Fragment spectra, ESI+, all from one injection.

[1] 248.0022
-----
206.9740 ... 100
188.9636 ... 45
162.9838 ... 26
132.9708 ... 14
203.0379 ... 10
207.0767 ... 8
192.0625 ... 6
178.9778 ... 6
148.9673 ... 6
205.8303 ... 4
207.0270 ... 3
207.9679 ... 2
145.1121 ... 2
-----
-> Reads as inorganic or metal-containing ion. It comes off at 4.4 min.

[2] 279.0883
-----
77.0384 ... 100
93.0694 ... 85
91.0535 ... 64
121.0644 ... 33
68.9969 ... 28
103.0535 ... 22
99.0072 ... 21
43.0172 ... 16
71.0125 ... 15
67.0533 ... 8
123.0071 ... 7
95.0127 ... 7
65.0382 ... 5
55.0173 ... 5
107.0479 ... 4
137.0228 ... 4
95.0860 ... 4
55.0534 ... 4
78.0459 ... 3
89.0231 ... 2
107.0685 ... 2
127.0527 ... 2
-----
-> Likely formula C14H14O6 ([M+H]+, ion C14H15O6+). It comes off at 4.4 min.
Peaks:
  121.0644: C8H9O+ (C6H6O5 lost)
  107.0479: C7H7O+ (C7H8O5 lost)
  103.0535: C8H7+ (C6H8O6 lost)
  99.0072: C4H3O3+ (C10H12O3 lost)
  95.0127: C5H3O2+ (C9H12O4 lost)
  93.0694: C7H9+ (C7H6O6 lost)
  91.0535: C7H7+ (C7H8O6 lost)
  77.0384: C6H5+
  71.0125: C3H3O2+
  68.9969: C3HO2+
  67.0533: C5H7+
  65.0382: C5H5+
  55.0173: C3H3O+
  43.0172: C2H3O+

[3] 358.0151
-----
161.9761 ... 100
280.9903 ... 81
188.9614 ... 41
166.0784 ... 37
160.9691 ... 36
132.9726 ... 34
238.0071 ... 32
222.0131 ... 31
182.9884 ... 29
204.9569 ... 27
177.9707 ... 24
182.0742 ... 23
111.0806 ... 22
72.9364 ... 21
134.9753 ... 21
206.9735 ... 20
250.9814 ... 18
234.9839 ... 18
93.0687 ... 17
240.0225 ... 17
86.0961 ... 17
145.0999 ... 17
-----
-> Low-mass fragments fit 145.0999 C11H13+, 111.0806 C7H11O+, 93.0687 C7H9+, 86.0961 C5H12N+. Possible markers: 86.0961 (leucine or isoleucine immonium). No confident formula. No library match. It comes off at 4.4 min.

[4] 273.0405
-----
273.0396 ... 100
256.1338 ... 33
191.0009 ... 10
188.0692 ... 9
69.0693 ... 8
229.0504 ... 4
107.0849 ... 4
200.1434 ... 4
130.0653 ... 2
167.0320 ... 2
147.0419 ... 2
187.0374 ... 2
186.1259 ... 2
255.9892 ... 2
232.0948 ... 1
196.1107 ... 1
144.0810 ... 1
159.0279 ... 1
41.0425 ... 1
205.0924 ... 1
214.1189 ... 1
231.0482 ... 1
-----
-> Best ion formula, uncertain: C14H9O6+. This scan alone may not settle the call. It comes off at 4.4 min.

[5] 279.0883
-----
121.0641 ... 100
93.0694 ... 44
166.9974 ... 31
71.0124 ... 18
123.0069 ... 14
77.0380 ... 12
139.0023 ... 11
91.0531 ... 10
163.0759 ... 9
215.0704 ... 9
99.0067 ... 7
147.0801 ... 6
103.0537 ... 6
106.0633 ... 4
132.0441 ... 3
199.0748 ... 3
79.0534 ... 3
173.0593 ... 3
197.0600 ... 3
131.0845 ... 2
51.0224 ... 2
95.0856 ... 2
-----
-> Likely formula C14H14O6 ([M+H]+, ion C14H15O6+). It comes off at 4.4 min.
Peaks:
  215.0704: C13H11O3+ (CH2O2 + H2O lost)
  147.0801: C10H11O+ (C4H4O5 lost)
  121.0641: C8H9O+ (C6H6O5 lost)
  103.0537: C8H7+ (C6H8O6 lost)
  99.0067: C4H3O3+ (C10H12O3 lost)
  93.0694: C7H9+ (C7H6O6 lost)
  91.0531: C7H7+ (C7H8O6 lost)
  77.0380: C6H5+
  71.0124: C3H3O2+

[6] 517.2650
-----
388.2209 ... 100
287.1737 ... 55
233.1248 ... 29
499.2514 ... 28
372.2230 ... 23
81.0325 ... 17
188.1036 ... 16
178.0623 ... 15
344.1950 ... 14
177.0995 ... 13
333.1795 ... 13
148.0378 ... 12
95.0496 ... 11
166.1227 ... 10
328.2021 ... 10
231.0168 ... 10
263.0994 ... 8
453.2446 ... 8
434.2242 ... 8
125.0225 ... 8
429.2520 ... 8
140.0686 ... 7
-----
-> Losses from the precursor: H2O to 499.2514. Low-mass fragments fit 166.1227 C10H16NO+, 95.0496 C6H7O+. Tentative formulas, best first: C24H38N4NaO7+ 0.21. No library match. It comes off at 4.4 min.

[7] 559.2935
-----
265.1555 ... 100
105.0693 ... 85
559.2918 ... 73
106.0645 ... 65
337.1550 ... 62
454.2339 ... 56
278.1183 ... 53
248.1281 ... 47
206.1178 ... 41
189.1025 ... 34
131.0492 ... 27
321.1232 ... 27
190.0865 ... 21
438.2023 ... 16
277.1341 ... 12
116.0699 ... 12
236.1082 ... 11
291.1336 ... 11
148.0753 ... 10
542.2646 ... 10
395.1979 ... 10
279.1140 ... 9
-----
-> Likely formula C32H38N4O5 ([M+H]+, ion C32H39N4O5+). It comes off at 4.4 min.
Peaks:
  559.2918: C32H39N4O5+ precursor
  542.2646: C32H36N3O5+ (NH3 lost)
  438.2023: C24H28N3O5+ (C8H11N lost)
  337.1550: C20H21N2O3+
  321.1232: C19H17N2O3+
  291.1336: C15H19N2O4+
  277.1341: C18H17N2O+
  265.1555: C17H19N3+•
  248.1281: C14H18NO3+
  206.1178: C12H16NO2+
  190.0865: C11H12NO2+
  189.1025: C11H13N2O+
  148.0753: C9H10NO+
  131.0492: C9H7O+
  116.0699: C5H10NO2+
  106.0645: C7H8N+
  105.0693: C8H9+
Candidates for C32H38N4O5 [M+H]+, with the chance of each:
  CC(C)C(NC(=O)CC(NC(=O)CC(NC(=O)CC(N)c1ccccc1)c1ccccc1)c1ccccc1)C(=O)O (in silico) (20%)
  none of these (80%)

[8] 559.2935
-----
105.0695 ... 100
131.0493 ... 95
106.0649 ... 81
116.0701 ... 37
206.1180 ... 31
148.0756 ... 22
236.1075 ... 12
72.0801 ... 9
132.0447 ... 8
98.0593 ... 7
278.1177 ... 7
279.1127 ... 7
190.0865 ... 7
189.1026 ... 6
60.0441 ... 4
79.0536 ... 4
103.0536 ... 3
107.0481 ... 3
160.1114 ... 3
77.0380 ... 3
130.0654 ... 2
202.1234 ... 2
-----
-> Best ion formula, uncertain: C32H39N4O5+. It comes off at 4.4 min.
Peaks:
  279.1127: C17H15N2O2+
  278.1177: C18H16NO2+
  206.1180: C12H16NO2+
  190.0865: C11H12NO2+
  189.1026: C11H13N2O+
  148.0756: C9H10NO+
  132.0447: C8H6NO+
  131.0493: C9H7O+
  116.0701: C5H10NO2+
  106.0649: C7H8N+
  105.0695: C8H9+
  98.0593: C5H8NO+
  72.0801: C4H10N+
  60.0441: C2H6NO+

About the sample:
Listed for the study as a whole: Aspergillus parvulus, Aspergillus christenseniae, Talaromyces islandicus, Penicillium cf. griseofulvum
MS platform: 6545 Q-TOF LC/MS
Study design: Screening of filamentous fungi for production of quinones (toluquinone, terreic acid, anthraquinones) on several agar and liquid media. Extracts of colonies, agar or supernatant were analysed by UHPLC-DAD-QTOF MS to see which strains and media yield the quinones.
Title: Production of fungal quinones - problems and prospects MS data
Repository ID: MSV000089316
